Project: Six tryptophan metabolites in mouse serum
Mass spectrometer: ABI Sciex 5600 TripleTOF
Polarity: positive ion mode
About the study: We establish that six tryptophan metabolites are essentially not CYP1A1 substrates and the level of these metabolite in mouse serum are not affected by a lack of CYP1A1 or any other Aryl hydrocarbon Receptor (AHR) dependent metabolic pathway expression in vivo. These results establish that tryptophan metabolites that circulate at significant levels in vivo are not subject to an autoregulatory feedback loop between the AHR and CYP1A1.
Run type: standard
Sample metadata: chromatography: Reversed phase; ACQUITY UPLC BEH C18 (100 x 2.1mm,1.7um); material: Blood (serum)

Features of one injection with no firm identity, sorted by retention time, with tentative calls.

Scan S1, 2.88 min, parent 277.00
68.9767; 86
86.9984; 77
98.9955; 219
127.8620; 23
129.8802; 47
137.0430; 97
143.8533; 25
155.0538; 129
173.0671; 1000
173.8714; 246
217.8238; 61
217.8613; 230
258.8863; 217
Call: Reads as inorganic or metal-containing ion. A better scan would help confirm this. The spectrum may be mixed.

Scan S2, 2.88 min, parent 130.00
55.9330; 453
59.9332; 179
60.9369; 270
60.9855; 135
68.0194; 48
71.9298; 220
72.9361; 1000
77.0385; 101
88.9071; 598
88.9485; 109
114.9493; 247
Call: Reads as inorganic or metal-containing ion.

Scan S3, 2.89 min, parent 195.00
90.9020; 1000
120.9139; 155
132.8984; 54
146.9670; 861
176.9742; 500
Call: Reads as inorganic or metal-containing ion. A better scan would help confirm this.
